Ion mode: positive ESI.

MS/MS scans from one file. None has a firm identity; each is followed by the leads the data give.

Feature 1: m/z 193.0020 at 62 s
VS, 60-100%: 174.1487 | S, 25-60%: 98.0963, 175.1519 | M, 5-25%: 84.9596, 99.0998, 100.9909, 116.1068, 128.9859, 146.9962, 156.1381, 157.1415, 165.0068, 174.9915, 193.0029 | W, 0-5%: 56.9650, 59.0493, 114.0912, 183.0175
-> Probably not a sample metabolite as such: calcium adduct ion, CaC4H9O6+.

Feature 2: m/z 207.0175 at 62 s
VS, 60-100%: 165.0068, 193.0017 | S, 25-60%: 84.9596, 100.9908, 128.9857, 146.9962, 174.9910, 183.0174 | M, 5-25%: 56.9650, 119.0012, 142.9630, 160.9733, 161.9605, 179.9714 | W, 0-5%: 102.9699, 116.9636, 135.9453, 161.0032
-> Probably not a sample metabolite as such: calcium adduct ion, CaC6H10NO3Na+.

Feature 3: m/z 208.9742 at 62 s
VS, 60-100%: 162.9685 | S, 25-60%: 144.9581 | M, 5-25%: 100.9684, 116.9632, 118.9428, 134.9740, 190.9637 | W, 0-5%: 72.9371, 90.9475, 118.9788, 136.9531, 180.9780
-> Probably not a sample metabolite as such: iron adduct ion, FeC5H8NO3Na+.

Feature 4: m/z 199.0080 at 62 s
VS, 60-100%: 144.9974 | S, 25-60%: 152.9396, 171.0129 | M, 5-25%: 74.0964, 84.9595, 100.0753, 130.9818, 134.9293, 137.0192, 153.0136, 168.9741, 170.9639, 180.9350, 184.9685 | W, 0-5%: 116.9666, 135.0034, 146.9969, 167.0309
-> Neutral losses: CO to 171.0129. Formula: undetermined. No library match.

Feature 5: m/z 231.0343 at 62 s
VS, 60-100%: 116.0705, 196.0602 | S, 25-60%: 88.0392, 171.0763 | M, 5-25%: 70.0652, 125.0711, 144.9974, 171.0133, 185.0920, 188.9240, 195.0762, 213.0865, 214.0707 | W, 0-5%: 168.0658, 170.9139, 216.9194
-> Neutral losses: C2H4O2 to 171.0133. Formula: undetermined. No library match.

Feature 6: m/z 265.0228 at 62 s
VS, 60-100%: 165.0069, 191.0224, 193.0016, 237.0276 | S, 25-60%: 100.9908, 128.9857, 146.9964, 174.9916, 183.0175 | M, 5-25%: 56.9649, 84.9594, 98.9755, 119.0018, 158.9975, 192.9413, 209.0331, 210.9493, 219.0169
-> Probably not a sample metabolite as such: calcium adduct ion, CaC7H13O8+.

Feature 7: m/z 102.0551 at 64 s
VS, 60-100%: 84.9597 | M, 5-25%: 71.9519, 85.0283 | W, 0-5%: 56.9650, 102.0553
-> The ion is C4H8NO2+. Some main peaks are unassigned, so the spectrum may be mixed.

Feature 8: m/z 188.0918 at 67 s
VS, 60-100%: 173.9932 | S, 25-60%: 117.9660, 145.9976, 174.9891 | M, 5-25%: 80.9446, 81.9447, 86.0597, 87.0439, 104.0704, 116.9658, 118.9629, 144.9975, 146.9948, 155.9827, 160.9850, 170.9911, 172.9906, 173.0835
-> Low-mass fragments fit 104.0704 C4H10NO2+, 87.0439 C4H7O2+, 86.0597 C4H8NO+. Formula: undetermined. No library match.
